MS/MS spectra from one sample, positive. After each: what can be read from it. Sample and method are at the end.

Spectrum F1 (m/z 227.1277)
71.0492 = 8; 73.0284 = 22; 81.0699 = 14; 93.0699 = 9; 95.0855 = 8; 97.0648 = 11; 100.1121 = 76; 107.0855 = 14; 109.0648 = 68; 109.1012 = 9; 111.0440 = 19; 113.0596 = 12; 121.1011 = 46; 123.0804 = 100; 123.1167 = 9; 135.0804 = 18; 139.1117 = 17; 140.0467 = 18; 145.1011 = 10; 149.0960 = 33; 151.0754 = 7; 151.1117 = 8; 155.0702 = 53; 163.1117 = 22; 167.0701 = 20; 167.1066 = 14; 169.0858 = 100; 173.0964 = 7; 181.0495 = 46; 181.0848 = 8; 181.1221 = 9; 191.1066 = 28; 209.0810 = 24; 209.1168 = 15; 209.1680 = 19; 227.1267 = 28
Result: Neutral losses: H2O to 209.1168, 2 H2O to 191.1066, C2H4O2 to 167.1066, CH2O2 + H2O to 163.1117. Ion C12H19O4+, likely [M+H]+ of C12H18O4; structure open. Confidence 0.80. RT = 2.5 min

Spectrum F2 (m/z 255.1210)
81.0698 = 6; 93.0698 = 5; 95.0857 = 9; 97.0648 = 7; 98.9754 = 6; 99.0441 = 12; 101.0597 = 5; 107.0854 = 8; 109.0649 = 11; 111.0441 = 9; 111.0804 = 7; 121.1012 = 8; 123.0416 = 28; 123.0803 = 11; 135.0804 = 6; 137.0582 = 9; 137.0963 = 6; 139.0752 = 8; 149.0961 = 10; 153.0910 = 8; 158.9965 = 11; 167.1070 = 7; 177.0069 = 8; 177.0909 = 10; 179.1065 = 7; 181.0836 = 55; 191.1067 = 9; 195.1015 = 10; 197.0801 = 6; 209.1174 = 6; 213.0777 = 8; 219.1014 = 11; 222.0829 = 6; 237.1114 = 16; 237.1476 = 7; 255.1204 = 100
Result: Neutral losses: H2O to 237.1114. Best ion formula, uncertain: C11H20NaO5+. This scan alone may not settle the call. Confidence 0.65. RT = 2.5 min

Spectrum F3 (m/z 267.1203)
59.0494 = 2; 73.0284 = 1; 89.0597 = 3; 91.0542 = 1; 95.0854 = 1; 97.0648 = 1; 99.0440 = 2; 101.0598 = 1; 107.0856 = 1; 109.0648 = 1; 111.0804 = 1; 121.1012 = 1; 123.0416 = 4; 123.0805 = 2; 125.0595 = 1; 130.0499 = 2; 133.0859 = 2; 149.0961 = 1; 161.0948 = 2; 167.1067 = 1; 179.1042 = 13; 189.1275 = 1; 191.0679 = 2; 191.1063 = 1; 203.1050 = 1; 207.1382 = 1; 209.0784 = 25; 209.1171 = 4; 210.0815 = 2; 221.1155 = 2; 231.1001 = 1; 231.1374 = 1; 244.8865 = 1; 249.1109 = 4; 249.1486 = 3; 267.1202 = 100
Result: Neutral losses: H2O to 249.1109. Ion C12H20NaO5+, likely [M+Na]+ of C12H20O5; structure open. Confidence 0.83. RT = 2.4 min

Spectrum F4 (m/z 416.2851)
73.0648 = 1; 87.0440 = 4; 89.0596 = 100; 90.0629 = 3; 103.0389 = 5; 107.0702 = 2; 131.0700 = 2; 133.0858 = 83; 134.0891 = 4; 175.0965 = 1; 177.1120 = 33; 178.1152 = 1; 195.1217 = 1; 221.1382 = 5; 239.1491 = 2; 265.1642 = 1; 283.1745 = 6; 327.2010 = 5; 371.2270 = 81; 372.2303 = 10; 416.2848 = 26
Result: Neutral losses: C2H7N to 371.2270. Ion C18H42NO9+, likely [M+NH4]+ of C18H38O9; structure open. Confidence 0.84. RT = 2.6 min.
Candidates for C18H38O9 [M+NH4]+, with the chance of each: 0.41 3,6,9,12,15,18,21,24-octaoxahexacosan-1-ol, CCOCCOCCOCCOCCOCCOCCOCCOCCO; 0.59 none of these

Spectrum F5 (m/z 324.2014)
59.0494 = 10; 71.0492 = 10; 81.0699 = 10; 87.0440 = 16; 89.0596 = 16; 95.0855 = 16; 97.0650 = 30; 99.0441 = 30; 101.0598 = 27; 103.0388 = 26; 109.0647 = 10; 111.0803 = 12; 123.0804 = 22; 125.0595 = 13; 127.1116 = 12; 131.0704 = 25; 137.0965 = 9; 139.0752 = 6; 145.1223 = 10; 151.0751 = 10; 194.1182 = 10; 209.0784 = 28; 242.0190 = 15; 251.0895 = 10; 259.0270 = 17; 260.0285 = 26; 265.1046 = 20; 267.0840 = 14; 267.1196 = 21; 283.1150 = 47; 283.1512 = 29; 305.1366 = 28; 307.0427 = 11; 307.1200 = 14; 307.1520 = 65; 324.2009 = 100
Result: Best ion formula, uncertain: C14H30NO7+. This ion alone may not settle the call. RT = 2.5 min

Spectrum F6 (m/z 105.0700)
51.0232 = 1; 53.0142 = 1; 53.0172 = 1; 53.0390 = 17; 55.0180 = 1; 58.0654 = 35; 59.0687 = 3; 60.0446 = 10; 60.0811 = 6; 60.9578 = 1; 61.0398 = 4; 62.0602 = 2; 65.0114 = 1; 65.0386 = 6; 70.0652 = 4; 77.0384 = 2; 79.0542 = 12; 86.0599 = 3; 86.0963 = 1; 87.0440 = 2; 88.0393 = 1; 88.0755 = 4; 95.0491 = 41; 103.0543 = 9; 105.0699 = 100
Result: Small ions: 103.0543 C8H7+, 79.0542 C6H7+, 65.0386 C5H5+, 53.0390 C4H5+. RT = 2.5 min

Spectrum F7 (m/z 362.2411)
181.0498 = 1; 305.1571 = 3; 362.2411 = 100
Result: Best ion formula, uncertain: C18H33N3NaO3+. This ion alone may not settle the call. RT = 2.5 min

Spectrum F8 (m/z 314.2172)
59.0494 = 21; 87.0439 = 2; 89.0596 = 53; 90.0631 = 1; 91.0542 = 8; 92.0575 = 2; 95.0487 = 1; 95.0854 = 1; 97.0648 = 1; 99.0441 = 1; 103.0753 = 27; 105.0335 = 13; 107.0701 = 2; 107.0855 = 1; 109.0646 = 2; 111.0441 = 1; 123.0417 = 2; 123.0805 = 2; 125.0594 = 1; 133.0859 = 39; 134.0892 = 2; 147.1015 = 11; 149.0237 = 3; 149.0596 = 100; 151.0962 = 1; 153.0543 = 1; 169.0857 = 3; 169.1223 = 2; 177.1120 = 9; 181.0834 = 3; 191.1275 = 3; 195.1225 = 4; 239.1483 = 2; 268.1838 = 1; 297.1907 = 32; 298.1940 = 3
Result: Neutral losses: NH3 to 297.1907. Likely hexaethylene glycol monomethyl ether, COCCOCCOCCOCCOCCOCCO (C13H28O7, [M+NH4]+). Confidence 0.71. RT = 2.5 min.
Candidates for C13H28O7 [M+NH4]+, with the chance of each: 0.71 hexaethylene glycol monomethyl ether, COCCOCCOCCOCCOCCOCCO; 0.29 none of these

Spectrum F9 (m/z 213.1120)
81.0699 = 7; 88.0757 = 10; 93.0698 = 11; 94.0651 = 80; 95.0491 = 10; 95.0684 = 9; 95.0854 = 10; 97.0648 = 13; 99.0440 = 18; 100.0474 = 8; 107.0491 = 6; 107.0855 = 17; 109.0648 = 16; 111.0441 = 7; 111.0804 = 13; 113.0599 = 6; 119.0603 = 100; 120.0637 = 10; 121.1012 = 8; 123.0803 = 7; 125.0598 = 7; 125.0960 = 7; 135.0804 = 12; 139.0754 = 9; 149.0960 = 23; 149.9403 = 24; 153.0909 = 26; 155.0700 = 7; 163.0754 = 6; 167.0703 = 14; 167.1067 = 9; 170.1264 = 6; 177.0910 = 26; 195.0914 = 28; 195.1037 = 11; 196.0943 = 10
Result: Neutral losses: 2 H2O to 177.0910, C2H6O to 167.0703, C2H4O2 to 153.0909, CH2O2 + H2O to 149.0960. Ion C11H17O4+, likely [M+H]+ of C11H16O4; structure open. RT = 2.4 min

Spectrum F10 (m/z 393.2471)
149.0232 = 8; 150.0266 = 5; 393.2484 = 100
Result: Ion C18H34N4NaO4+, likely [M+Na]+ of C18H34N4O4; structure open. This ion alone may not settle the call. Confidence 0.77. RT = 2.5 min

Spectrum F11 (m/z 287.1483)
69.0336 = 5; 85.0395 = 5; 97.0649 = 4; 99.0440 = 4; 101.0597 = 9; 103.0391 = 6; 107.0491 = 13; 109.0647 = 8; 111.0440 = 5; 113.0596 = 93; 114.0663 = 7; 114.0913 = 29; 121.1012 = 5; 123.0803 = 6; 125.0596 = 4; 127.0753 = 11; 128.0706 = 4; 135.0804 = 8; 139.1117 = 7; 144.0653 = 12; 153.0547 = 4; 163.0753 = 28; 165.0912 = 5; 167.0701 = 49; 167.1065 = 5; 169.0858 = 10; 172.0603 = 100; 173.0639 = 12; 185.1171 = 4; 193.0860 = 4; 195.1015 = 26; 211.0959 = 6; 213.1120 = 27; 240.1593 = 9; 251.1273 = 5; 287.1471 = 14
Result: The ion is C14H23O6+. This scan alone may not settle the call. Confidence 0.92. RT = 2.6 min

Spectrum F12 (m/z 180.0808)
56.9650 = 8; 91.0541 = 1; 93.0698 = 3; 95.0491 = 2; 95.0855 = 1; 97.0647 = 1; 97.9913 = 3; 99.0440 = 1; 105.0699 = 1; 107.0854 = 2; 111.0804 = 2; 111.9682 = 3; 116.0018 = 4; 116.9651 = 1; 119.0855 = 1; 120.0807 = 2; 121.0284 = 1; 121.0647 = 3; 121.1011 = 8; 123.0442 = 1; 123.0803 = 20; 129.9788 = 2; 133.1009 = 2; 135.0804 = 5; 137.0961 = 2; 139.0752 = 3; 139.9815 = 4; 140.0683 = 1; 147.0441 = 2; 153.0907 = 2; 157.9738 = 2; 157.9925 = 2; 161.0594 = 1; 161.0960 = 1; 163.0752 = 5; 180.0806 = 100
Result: Unassigned. RT = 2.5 min

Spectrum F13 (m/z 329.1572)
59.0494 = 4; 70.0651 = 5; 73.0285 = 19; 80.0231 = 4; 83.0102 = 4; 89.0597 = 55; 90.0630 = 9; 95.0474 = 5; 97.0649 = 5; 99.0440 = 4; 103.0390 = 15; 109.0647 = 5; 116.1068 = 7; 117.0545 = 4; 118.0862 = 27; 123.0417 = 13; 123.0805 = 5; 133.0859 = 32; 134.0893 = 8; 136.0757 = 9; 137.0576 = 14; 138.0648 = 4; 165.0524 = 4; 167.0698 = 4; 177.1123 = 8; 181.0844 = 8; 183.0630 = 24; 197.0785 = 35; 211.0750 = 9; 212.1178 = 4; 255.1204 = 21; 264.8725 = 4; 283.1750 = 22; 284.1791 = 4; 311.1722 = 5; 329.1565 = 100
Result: Small ions: 136.0757 C8H10NO+, 133.0859 C6H13O3+, 123.0805 C8H11O+, 118.0862 C5H12NO2+, 116.1068 C6H14NO+, 103.0390 C4H7O3+, 89.0597 C4H9O2+, 73.0285 C3H5O2+. Possible markers: 136.0757 (tyrosine immonium), 133.0859 (polyethylene glycol unit), 89.0597 (polyethylene glycol unit). RT = 2.5 min

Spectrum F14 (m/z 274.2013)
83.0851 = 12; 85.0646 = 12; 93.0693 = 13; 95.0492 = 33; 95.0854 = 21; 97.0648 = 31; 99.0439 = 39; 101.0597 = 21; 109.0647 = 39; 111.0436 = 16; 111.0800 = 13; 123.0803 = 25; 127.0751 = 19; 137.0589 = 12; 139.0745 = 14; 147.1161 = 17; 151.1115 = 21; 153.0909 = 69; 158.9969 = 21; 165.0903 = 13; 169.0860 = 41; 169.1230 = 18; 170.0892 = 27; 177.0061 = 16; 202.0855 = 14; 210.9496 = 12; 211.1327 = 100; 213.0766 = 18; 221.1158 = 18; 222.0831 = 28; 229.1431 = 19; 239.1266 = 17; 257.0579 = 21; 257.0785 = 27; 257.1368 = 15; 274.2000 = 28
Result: Neutral losses: C2H7N to 229.1431. Best ion formula, uncertain: C14H28NO4+. Confidence 0.83. RT = 2.4 min

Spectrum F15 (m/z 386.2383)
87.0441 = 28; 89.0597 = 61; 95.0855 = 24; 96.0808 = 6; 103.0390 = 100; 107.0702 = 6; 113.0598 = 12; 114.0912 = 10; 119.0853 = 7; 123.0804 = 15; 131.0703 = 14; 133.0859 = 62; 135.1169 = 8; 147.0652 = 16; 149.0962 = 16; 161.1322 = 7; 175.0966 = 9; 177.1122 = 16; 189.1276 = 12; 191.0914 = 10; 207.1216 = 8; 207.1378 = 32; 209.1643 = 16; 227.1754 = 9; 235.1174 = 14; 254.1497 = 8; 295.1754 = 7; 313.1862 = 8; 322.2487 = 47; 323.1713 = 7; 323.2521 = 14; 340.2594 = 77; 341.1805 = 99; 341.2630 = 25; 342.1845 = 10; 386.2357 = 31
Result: Neutral losses: C2H7N to 341.1805. Best ion formula, uncertain: C16H36NO9+. Confidence 0.59. RT = 2.5 min

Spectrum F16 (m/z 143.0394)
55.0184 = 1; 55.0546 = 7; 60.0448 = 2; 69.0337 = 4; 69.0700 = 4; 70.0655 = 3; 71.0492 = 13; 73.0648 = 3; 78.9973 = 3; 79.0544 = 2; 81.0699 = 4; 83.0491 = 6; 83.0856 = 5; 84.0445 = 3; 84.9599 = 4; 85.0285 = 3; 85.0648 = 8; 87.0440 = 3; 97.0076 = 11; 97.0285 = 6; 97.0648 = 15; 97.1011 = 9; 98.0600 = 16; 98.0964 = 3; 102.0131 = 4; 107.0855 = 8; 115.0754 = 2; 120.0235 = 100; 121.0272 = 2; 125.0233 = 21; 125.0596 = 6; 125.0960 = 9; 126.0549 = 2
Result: Small ions: 98.0600 C5H8NO+, 97.0648 C6H9O+, 83.0491 C5H7O+, 71.0492 C4H7O+, 55.0546 C4H7+. RT = 2.5 min

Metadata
Source given for the study: built environment
Mass spectrometer: Q Exactive
Sample: setting: research building; material: cloth surface swab; extract: 50% ethanol; method: C18 positive ESI Q Exactive Plus; surface location: floor_office
Title: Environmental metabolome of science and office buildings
